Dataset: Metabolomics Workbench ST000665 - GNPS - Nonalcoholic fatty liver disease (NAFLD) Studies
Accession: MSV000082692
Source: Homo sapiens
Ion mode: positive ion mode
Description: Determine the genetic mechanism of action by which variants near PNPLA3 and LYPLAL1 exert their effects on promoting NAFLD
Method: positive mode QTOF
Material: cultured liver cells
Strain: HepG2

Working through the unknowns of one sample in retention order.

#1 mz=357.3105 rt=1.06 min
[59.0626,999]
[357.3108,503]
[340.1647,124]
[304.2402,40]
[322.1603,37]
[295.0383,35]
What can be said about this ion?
Ion formula C20H41N2O3+; adduct and structure open. This ion alone may not settle the call. Much of the strong signal is not assigned to this ion.

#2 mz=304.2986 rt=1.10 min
[304.2983,999] = precursor
[212.2366,156] = C14H30N+
[113.0594,132]
[91.0555,102] = C7H7+
[58.0670,34]
[256.2589,28]
[287.1485,20]
[256.2740,15]
[69.0341,14]
[152.9797,5]
Best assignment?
Likely Benzododecinium, CCCCCCCCCCCC[N+](C)(C)Cc1ccccc1 or a close isomer (C21H38N, [M]+). This scan alone may not settle the call.
Structure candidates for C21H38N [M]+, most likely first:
Benzododecinium, CCCCCCCCCCCC[N+](C)(C)Cc1ccccc1: 87%
not listed: 13%

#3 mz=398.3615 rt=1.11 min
[100.1127,999] = C6H14N+
[85.0296,243] = C4H5O2+
[339.2552,117]
[83.0865,96] = C6H11+
[195.0374,72]
[269.1859,51]
[237.2222,41] = C16H29O+
[149.0232,40]
[219.2110,37]
[345.2740,31]
Best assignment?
Ion formula C24H48NO3+; adduct and structure open. This scan alone may not settle the call.

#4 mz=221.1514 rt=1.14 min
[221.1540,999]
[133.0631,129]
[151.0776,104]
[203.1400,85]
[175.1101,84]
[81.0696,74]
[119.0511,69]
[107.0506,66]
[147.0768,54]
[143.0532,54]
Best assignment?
Precursor loses C2H6O to 175.1101. Fragments with one fitting formula: 81.0696 C6H9+. No formula scored well. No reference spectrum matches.

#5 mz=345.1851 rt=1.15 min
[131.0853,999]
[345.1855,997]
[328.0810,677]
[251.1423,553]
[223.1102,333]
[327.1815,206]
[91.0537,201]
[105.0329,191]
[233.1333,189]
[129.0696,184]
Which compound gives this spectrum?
Fragments with one fitting formula: 131.0853 C10H11+, 129.0696 C10H9+, 91.0537 C7H7+. No formula scored well. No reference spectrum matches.

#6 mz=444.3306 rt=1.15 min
[427.3048,999] = C24H43O6+
[444.3318,990] = precursor
[315.1807,729] = C16H27O6+ (*c1ccc(OCCOCCOCCOCCOCCO)cc1)
[121.0648,129] = C8H9O+
[277.2156,124]
[165.0912,123] = C10H13O2+
[133.0858,103]
[233.1898,93] = C16H25O+ (*CCOc1ccc(C(C)(C)CC(C)(C)C)cc1)
[209.1180,75] = C12H17O3+
[89.0606,71]
What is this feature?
[M+NH4]+ of C24H42O6, probably CC(C)(C)CC(C)(C)c1ccc(OCCOCCOCCOCCOCCO)cc1.
Structure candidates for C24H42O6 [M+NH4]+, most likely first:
CC(C)(C)CC(C)(C)c1ccc(OCCOCCOCCOCCOCCO)cc1: 74%
CCCCCC(C)(C)c1ccc(OCCOCCOCCOCCOCCO)cc1: 5%
not listed: 21%

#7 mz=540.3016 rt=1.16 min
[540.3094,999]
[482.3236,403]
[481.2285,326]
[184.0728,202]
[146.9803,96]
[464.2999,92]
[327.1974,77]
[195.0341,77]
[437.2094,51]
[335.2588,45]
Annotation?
Precursor loses C3H9N to 481.2285. No formula scored well. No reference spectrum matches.

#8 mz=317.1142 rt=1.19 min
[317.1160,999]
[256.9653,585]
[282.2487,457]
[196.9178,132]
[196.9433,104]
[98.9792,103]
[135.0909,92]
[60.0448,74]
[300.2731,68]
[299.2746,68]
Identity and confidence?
Fragments with one fitting formula: 60.0448 C2H6NO+. No formula scored well. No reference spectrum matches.

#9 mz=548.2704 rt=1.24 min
[548.2732,999] = precursor
[505.2274,321]
[385.2748,198] = C25H37O3+
[407.2590,148]
[363.2828,68]
[503.3136,48]
[164.0072,42] = C6H5NaO4+•
[120.9677,31] = C2H2O4P+
[363.3013,29]
[185.0715,23]
Best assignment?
Ion formula C27H44NNaO7P+; adduct and structure open.

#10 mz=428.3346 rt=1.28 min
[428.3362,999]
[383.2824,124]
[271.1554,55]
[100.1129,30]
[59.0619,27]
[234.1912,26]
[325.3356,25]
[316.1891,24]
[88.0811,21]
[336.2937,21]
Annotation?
Fragments with one fitting formula: 100.1129 C6H14N+. Candidate ion formulas, none certain: C24H46NO5+ (35% of fragment height). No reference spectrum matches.

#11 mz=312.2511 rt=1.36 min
[253.2153,999] = C16H29O2+
[183.1017,852] = C10H15O3+
[312.2496,410]
[118.0870,308]
[121.0659,190] = C8H9O+
[277.2147,162] = C18H29O2+
[295.2282,143] = C18H31O3+
[295.1911,135]
[165.0913,130] = C10H13O2+
[99.0436,105] = C5H7O2+
Best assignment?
Best ion formula, uncertain: C18H34NO3+. This scan alone may not settle the call.

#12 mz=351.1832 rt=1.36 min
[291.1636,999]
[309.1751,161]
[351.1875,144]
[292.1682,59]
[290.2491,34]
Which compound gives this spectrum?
Likely metal adduct ion.

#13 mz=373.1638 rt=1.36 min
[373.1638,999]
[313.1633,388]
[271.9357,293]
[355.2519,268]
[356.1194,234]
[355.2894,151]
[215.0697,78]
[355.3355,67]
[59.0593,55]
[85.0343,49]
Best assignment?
No formula scored well. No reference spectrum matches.

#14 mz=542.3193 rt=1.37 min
[542.3212,999] = precursor
[483.2462,435] = C23H41NaO7P+
[337.2738,101]
[146.9809,87] = C2H5NaO4P+
[359.2564,30]
Which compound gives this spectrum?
Likely formula C26H50NO7P ([M+Na]+, ion C26H50NNaO7P+). Class: Glycerophospholipids.

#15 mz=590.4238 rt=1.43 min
[590.4248,999] = precursor
[573.3988,273] = C31H57O9+
[532.3367,93]
[531.2456,66]
[291.2316,65] = C19H31O2+
[447.2580,47] = C22H39O9+
[184.0739,39] = C9H12O4+•
[247.2056,34] = C17H27O+
[133.0860,34]
[530.3225,28]
Identity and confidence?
[M+NH4]+ of C31H56O9; a weak lead is CCCCCCCCCc1ccc(OCCOCCOCCOCCOCCOCCOCCOCCO)cc1 or something close to it.
Structure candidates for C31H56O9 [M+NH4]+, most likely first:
CCCCCCCCCc1ccc(OCCOCCOCCOCCOCCOCCOCCOCCO)cc1: 43%
CCCCCCC(C)(C)c1ccc(OCCOCCOCCOCCOCCOCCOCCOCCO)cc1: 11%
CCCCC(CCCC)c1ccc(OCCOCCOCCOCCOCCOCCOCCOCCO)cc1: 4%
CCC(C)CCC(CC)c1ccc(OCCOCCOCCOCCOCCOCCOCCOCCO)cc1: 4%
not listed: 38%

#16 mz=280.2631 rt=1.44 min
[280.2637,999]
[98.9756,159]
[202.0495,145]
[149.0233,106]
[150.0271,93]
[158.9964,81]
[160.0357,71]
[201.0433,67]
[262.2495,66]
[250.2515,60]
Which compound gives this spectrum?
No formula scored well. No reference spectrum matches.

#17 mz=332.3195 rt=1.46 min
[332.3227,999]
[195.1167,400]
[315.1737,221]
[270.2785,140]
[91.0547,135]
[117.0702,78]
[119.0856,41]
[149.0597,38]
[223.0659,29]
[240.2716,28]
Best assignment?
Fragments with one fitting formula: 119.0856 C9H11+, 117.0702 C9H9+, 91.0547 C7H7+. No formula scored well. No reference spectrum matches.

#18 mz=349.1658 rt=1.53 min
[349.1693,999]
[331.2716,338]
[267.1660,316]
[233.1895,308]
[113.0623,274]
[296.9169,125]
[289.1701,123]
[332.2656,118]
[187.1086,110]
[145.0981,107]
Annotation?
No formula scored well. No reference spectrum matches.

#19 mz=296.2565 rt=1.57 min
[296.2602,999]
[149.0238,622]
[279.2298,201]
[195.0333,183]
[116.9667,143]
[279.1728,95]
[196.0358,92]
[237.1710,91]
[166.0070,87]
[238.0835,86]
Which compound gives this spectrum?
Best ion formula, uncertain: C18H34NO2+. This scan alone may not settle the call.

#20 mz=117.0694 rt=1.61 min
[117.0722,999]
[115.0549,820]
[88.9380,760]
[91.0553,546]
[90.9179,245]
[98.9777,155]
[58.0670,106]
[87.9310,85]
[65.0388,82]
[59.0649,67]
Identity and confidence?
Fragments with one fitting formula: 115.0549 C9H7+, 91.0553 C7H7+, 65.0388 C5H5+. No formula scored well. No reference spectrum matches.

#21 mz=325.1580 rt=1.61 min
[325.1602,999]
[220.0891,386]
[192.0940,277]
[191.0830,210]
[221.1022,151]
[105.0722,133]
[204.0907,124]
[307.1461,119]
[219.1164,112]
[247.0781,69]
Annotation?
Candidate ion formulas, none certain: C16H25N2O3S+ (70% of fragment height). If right, neutral C16H24N2O3S, [M+H]+. Under C16H25N2O3S+: peaks explained: 307.1461 C16H23N2O2S+, 247.0781 C14H15O2S+, 219.1164 C9H19N2O2S+, 191.0830 C10H11N2O2+. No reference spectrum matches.

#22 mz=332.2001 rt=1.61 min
[117.0706,999] = C9H9+
[315.1745,639] = C23H23O+
[91.0556,186]
[115.0547,110] = C9H7+
[195.1172,38]
What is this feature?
Best ion formula, uncertain: C23H26NO+.

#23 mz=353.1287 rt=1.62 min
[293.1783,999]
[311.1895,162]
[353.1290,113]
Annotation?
Best ion formula, uncertain: C23H22KO+. This ion alone may not settle the call. Much of the strong signal is not assigned to this ion.

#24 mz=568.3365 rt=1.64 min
[568.3360,999] = precursor
[509.2641,596] = C25H43NaO7P+
[146.9821,111] = C2H5NaO4P+
[385.2710,82]
[363.2895,72]
Best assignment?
Probably LPC 20:3, C28H52NO7P, as [M+Na]+.

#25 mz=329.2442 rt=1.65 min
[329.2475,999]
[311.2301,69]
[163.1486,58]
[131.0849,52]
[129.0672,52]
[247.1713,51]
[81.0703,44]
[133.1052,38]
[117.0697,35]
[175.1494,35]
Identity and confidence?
Best ion formula, uncertain: C20H34NaO2+. The call may need more than this one scan.

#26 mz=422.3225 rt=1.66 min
[422.3230,999] = precursor
[363.2519,897] = C20H36NaO4+
[369.3227,145]
[387.3137,89]
[331.1758,37]
[116.9720,27]
Identity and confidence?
Tentatively the lipid CAR 16:0 (C23H45NO4, [M+Na]+).

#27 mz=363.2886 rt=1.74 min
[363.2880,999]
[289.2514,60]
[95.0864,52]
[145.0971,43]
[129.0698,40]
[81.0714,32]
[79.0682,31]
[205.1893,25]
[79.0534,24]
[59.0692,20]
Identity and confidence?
Fragments with one fitting formula: 145.0971 C6H13N2O2+, 129.0698 C10H9+, 95.0864 C7H11+. No formula scored well. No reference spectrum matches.

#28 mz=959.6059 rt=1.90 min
[959.6062,999] = precursor
[480.3073,919] = C23H47NO7P+
[339.2893,184] = C21H39O3+
[462.3004,146]
Which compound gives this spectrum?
Best ion formula, uncertain: C46H93N2O14P2+.

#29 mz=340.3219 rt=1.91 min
[340.3208,999] = precursor
[281.2485,876] = C18H33O2+
[81.0718,146]
[136.0420,141]
[305.2459,89]
[121.1018,75] = C9H13+
[95.0855,69] = C7H11+
[149.1335,65] = C11H17+
[137.1320,45] = C10H17+
[287.2358,36]
Which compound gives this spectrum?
Tentatively the lipid FA 16:1 ester of choline (C21H42NO2, [M]+). This scan alone may not settle the call.

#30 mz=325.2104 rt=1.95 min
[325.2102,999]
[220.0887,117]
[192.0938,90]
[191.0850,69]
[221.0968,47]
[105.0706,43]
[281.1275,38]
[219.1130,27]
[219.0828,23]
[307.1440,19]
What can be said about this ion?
Fragments with one fitting formula: 105.0706 C8H9+. No formula scored well. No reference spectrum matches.

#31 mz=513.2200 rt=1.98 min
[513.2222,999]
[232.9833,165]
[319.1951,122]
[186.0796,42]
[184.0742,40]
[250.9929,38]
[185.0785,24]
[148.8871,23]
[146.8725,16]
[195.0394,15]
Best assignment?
Candidate ion formulas, none certain: C25H34N2NaO8+ (62% of fragment height). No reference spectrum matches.

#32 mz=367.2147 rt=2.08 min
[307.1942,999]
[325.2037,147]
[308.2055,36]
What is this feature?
Precursor loses C2H2O to 325.2037, C2H4O2 to 307.1942. Candidate ion formulas, none certain: C17H35O6S+ (77% of fragment height). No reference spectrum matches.

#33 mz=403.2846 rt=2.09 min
[403.2836,999] = precursor
[311.2373,183] = C22H31O+
[343.1944,124]
[293.2249,104] = C22H29+
[269.2277,60] = C20H29+
[284.2688,59]
[197.1313,48]
[133.1020,46] = C10H13+
[215.1804,46] = C16H23+
[199.1464,44]
Identity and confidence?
Best ion formula, uncertain: C25H39O4+.

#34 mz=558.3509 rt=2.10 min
[558.3553,999] = precursor
[499.2777,256] = C24H45NaO7P+
[353.3087,105] = C25H39N+•
[146.9817,88] = C2H5NaO4P+
[540.3230,51]
[499.3098,40]
[475.0364,28]
[444.9732,27]
[86.0922,24]
[462.9743,21]
Annotation?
Probably LPC 19:1, C27H54NO7P, as [M+Na]+.
